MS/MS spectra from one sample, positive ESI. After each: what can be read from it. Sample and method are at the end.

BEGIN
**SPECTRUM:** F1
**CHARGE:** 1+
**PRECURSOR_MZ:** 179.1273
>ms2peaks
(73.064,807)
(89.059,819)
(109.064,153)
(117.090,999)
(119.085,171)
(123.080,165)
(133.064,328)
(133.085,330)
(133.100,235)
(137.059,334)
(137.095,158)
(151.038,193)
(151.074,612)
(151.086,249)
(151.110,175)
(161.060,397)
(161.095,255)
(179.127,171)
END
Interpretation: Tentatively 2-[2-(2-Ethoxyethoxy)ethoxy]ethanol, CCOCCOCCOCCO (C8H18O4, [M+H]+). Eluted at 165 s.

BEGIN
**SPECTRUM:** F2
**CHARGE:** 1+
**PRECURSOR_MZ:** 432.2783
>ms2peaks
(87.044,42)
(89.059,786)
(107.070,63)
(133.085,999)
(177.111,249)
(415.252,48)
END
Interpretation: Likely Nonaethylene glycol, OCCOCCOCCOCCOCCOCCOCCOCCOCCO (C18H38O10, [M+NH4]+). (p = 0.88). Eluted at 205 s.
Annotated peaks: 87.044 C4H7O2+ | 89.059 C4H9O2+ (piece *CCOCCO) | 107.070 C4H11O3+ (piece *OCCOCCO) | 133.085 C6H13O3+ (piece *CCOCCOCCO) | 177.111 C8H17O4+ (piece *CCOCCOCCOCCO) | 415.252 C18H39O10+ loss of NH3
Ranked candidates for C18H38O10 [M+NH4]+: 0.88 Nonaethylene glycol, OCCOCCOCCOCCOCCOCCOCCOCCOCCO | 0.12 none of these

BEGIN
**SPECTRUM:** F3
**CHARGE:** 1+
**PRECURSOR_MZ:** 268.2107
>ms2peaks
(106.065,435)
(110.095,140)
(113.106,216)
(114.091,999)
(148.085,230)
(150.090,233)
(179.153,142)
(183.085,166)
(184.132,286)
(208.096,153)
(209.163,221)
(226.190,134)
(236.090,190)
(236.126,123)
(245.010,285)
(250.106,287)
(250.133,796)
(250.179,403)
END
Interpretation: Tentative composition C12H30NO5+. Another ion of the same compound would help confirm this. Eluted at 209 s.

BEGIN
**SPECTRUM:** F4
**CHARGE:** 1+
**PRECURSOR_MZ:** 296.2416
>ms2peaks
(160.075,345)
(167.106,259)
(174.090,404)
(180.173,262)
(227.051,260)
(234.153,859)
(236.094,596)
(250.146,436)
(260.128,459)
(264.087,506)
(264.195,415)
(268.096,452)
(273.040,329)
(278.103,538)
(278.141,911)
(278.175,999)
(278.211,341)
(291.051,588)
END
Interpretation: No annotation. Eluted at 251 s.

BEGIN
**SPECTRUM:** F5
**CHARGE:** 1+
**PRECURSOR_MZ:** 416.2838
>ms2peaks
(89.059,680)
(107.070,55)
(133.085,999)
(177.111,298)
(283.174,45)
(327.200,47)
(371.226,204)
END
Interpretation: C18H42NO9+; most likely C18H38O9 as [M+NH4]+. No structure assigned. (p = 0.84). Eluted at 192 s.
Annotated peaks: 89.059 C4H9O2+ | 107.070 C4H11O3+ | 133.085 C6H13O3+ | 177.111 C8H17O4+ | 283.174 C12H27O7+ | 327.200 C14H31O8+ loss of C4H11NO | 371.226 C16H35O9+ loss of C2H7N
Ranked candidates for C18H38O9 [M+NH4]+: 0.41 3,6,9,12,15,18,21,24-octaoxahexacosan-1-ol, CCOCCOCCOCCOCCOCCOCCOCCOCCO | 0.59 none of these

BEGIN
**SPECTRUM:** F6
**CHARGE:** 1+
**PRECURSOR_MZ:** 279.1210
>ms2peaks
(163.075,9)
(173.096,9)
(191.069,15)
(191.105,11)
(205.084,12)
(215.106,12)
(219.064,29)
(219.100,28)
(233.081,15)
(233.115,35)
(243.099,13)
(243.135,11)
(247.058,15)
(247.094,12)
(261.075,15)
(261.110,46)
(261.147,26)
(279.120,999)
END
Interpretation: Tentative composition C15H19O5+. May be an in-source fragment. (p = 0.61). Eluted at 270 s.
Annotated peaks: 163.075 C10H11O2+ | 173.096 C12H13O+ | 191.069 C11H11O3+ loss of C4H8O2 | 191.105 C12H15O2+ loss of C3H4O3 | 205.084 C12H13O3+ loss of C3H6O2 | 215.106 C14H15O2+ loss of CH2O2 + H2O | 219.064 C12H11O4+ loss of C3H8O | 219.100 C13H15O3+ loss of C2H4O2 | 233.115 C14H17O3+ loss of CH2O2 | 261.110 C15H17O4+ loss of H2O | 279.120 C15H19O5+ precursor

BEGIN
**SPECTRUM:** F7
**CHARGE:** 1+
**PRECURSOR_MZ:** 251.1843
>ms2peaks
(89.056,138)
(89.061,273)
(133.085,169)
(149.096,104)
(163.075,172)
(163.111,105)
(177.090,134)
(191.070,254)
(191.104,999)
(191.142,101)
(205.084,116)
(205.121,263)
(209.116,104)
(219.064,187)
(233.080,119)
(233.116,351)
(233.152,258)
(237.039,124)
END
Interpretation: Ion formula C12H27O5+; adduct and structure open. A better scan would help confirm this. Eluted at 308 s.

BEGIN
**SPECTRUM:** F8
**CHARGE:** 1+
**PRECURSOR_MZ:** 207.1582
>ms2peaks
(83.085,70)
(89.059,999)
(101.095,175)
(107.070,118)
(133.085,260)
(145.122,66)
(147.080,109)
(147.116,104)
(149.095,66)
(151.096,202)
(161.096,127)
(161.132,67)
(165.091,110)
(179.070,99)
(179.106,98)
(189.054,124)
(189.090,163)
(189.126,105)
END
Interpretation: Tentatively Triethylene glycol monobutyl ether, CCCCOCCOCCOCCO (C10H22O4, [M+H]+). (p = 0.64). Eluted at 285 s.
Annotated peaks: 83.085 C6H11+ | 89.059 C4H9O2+ | 101.095 C6H13O+ | 107.070 C4H11O3+ | 133.085 C6H13O3+ loss of C4H10O | 145.122 C8H17O2+ loss of C2H6O2 | 151.096 C6H15O4+ loss of C4H8
Ranked candidates for C10H22O4 [M+H]+: 0.64 Triethylene glycol monobutyl ether, CCCCOCCOCCOCCO | 0.36 none of these

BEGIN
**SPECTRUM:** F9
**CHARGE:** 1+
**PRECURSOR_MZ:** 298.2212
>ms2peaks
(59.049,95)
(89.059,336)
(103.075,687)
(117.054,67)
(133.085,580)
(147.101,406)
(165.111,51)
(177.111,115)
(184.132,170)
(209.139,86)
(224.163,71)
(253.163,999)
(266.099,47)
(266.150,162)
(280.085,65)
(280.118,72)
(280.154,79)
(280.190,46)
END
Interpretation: C13H32NO6+; most likely C13H28O6 as [M+NH4]+. No structure assigned. (p = 0.88). Eluted at 178 s.
Annotated peaks: 59.049 C3H7O+ | 89.059 C4H9O2+ | 103.075 C5H11O2+ | 117.054 C5H9O3+ | 133.085 C6H13O3+ | 147.101 C7H15O3+ | 165.111 C7H17O4+ | 184.132 C10H18NO2+ | 253.163 C11H25O6+ loss of C2H7N

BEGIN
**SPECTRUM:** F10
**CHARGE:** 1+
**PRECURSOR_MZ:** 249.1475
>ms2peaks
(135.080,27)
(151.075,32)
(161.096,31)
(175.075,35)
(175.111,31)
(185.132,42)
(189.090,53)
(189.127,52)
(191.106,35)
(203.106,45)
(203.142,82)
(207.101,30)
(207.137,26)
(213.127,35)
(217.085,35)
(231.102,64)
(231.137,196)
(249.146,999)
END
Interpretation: Neutral losses: H2O to 231.137, CH2O2 to 203.142, C2H6O to 203.106, C2H4O2 to 189.127. Fragments with one fitting formula: 151.075 C9H11O2+, 135.080 C9H11O+. Eluted at 382 s.

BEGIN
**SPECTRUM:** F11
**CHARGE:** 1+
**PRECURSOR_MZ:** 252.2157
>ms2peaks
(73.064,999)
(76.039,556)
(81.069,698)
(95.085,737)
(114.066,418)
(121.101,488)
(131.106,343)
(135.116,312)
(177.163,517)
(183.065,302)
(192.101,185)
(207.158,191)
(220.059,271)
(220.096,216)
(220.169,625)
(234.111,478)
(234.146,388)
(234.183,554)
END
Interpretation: Tentative composition C12H30NO4+. A better scan would help confirm this. Eluted at 257 s.

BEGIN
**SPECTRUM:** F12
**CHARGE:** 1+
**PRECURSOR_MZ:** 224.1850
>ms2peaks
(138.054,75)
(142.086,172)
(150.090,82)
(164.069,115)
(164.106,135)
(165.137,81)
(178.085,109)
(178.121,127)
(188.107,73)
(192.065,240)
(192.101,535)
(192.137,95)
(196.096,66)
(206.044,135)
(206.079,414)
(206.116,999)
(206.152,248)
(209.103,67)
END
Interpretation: Unassigned. Eluted at 160 s.

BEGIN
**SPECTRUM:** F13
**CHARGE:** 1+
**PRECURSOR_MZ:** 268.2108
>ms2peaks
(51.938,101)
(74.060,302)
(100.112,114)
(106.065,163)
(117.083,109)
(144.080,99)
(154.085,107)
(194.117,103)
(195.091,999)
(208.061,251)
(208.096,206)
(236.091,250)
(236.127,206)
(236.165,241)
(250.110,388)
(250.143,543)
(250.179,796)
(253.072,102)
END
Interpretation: Tentative composition C12H30NO5+. A better scan would help confirm this. Eluted at 195 s.

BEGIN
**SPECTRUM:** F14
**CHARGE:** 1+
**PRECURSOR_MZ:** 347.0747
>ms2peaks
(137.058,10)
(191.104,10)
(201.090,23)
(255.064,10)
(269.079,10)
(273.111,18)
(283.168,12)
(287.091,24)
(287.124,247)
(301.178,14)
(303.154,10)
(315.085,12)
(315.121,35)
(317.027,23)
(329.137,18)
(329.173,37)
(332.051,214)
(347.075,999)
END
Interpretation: C17H15O8+; most likely C17H14O8 as [M+H]+. No structure assigned. Eluted at 349 s.

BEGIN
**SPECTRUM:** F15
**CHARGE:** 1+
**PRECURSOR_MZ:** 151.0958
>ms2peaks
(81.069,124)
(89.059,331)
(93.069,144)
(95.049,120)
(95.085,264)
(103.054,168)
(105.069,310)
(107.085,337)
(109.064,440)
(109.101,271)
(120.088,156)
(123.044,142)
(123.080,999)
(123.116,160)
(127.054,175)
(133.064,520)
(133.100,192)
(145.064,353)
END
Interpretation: Ion formula C6H15O4+; adduct and structure open. May be an in-source fragment. Eluted at 288 s.

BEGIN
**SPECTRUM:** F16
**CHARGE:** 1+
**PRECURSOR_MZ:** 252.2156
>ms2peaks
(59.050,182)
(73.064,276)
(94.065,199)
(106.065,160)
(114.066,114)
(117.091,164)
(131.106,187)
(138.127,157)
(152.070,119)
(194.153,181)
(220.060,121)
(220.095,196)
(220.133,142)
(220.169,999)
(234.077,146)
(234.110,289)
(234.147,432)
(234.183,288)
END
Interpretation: Tentative composition C12H30NO4+. A better scan would help confirm this. Eluted at 246 s.

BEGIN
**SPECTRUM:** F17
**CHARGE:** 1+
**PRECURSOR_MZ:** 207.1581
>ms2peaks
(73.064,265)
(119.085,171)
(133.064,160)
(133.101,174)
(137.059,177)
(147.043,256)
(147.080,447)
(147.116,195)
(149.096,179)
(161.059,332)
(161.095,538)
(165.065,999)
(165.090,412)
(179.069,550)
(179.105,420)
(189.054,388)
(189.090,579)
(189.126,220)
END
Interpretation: Ion formula C10H23O4+; adduct and structure open. A better scan would help confirm this. Eluted at 248 s.

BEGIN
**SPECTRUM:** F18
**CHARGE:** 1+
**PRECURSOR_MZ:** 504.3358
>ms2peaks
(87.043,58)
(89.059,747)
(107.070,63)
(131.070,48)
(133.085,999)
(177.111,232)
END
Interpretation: Tentatively CCOCCOCCOCCOCCOCCOCCOCCOCCOCCOCCO (C22H46O11, [M+NH4]+). Class: Organooxygen compounds. (p = 0.64). Eluted at 218 s.
Annotated peaks: 87.043 C4H7O2+ | 89.059 C4H9O2+ | 107.070 C4H11O3+ | 131.070 C6H11O3+ | 133.085 C6H13O3+ | 177.111 C8H17O4+
Ranked candidates for C22H46O11 [M+NH4]+: 0.64 CCOCCOCCOCCOCCOCCOCCOCCOCCOCCOCCO | 0.03 OCCOCCOCCOCCOCCCCOCCOCCOCCOCCOCCO | 0.33 none of these

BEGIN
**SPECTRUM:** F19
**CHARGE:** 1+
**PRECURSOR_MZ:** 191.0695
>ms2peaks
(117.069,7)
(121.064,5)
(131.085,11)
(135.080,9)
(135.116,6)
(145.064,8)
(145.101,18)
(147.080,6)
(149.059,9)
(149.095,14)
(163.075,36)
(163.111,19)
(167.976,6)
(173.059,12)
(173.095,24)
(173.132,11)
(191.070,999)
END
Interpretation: Tentative composition C11H11O3+. (p = 0.82). Eluted at 341 s.
Annotated peaks: 117.069 C9H9+ loss of C2H2O3 | 121.064 C8H9O+ loss of C3H2O2 | 135.080 C9H11O+ loss of C2O2 | 145.064 C10H9O+ loss of CH2O2 | 147.080 C10H11O+ loss of CO2 | 149.059 C9H9O2+ loss of C2H2O | 163.075 C10H11O2+ loss of CO | 173.059 C11H9O2+ loss of H2O | 191.070 C11H11O3+ precursor

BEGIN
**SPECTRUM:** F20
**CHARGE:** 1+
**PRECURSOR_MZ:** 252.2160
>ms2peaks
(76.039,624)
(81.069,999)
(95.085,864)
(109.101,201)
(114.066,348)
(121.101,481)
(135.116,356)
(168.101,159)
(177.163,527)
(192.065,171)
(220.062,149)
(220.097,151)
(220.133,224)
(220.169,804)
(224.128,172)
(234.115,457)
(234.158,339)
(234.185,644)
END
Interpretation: Tentative composition C12H30NO4+. A better scan would help confirm this. Eluted at 259 s.

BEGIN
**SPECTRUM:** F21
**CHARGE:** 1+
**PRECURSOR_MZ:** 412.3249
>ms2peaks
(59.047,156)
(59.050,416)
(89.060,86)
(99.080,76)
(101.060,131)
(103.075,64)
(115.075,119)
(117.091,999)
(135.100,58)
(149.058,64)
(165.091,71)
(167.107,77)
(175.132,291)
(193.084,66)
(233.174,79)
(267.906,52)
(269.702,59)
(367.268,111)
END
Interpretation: C20H46NO7+; most likely C20H42O7 as [M+NH4]+. No structure assigned. (p = 0.82). Eluted at 348 s.
Annotated peaks: 89.060 C4H9O2+ | 99.080 C6H11O+ | 101.060 C5H9O2+ | 103.075 C5H11O2+ | 115.075 C6H11O2+ | 117.091 C6H13O2+ | 135.100 C6H15O3+ | 149.058 C9H9O2+ | 165.091 C10H13O2+ | 167.107 C10H15O2+ | 175.132 C9H19O3+ | 367.268 C18H39O7+ loss of C2H7N
Ranked candidates for C20H42O7 [M+NH4]+: 0.34 CCOC(C)COC(C)COC(C)COC(C)COC(C)COC(C)CO | 0.25 CCOCC(C)OCC(C)OCC(C)OCC(C)OCC(C)OCC(C)O | 0.41 none of these

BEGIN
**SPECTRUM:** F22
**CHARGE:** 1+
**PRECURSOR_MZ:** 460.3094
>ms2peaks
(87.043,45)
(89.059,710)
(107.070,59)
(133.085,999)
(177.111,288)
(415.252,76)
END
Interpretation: Tentatively PEG-10EO, CCOCCOCCOCCOCCOCCOCCOCCOCCOCCO (C20H42O10, [M+NH4]+). (p = 0.54). Eluted at 204 s.
Annotated peaks: 87.043 C4H7O2+ | 89.059 C4H9O2+ | 107.070 C4H11O3+ | 133.085 C6H13O3+ | 177.111 C8H17O4+ | 415.252 C18H39O10+ loss of C2H7N
Ranked candidates for C20H42O10 [M+NH4]+: 0.54 PEG-10EO, CCOCCOCCOCCOCCOCCOCCOCCOCCOCCO | 0.46 none of these

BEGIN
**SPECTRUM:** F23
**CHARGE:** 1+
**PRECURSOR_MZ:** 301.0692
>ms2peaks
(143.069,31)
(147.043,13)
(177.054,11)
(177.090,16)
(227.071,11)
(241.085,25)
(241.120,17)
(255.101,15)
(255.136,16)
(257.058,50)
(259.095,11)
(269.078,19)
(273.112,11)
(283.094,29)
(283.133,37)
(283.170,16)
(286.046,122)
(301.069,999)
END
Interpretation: Ion formula C16H13O6+; adduct and structure open. Eluted at 378 s.

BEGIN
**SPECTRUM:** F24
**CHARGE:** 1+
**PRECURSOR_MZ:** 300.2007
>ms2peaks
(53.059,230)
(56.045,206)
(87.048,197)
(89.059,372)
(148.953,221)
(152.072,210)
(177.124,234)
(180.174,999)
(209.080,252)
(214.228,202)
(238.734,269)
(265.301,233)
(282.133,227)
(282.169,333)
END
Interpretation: Tentative composition C12H30NO7+. A better scan would help confirm this. Eluted at 159 s.

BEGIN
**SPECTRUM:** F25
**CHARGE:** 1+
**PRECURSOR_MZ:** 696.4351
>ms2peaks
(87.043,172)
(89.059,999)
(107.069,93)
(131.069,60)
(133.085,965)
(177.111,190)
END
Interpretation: Likely HO-PEG15-OH, OCCOCCOCCOCCOCCOCCOCCOCCOCCOCCOCCOCCOCCOCCOCCO (C30H62O16, [M+NH4]+). (p = 0.89). Eluted at 266 s.
Annotated peaks: 87.043 C4H7O2+ | 89.059 C4H9O2+ (piece *CCOCCO) | 107.069 C4H11O3+ (piece *OCCOCCO) | 131.069 C6H11O3+ | 133.085 C6H13O3+ (piece *CCOCCOCCO) | 177.111 C8H17O4+ (piece *CCOCCOCCOCCO)
Ranked candidates for C30H62O16 [M+NH4]+: 0.89 HO-PEG15-OH, OCCOCCOCCOCCOCCOCCOCCOCCOCCOCCOCCOCCOCCOCCOCCO | 0.11 none of these

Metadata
Source given for the study: environmental samples
Instrument: LTQ Orbitrap Elite
This injection: material: sea spray aerosol on filter
Data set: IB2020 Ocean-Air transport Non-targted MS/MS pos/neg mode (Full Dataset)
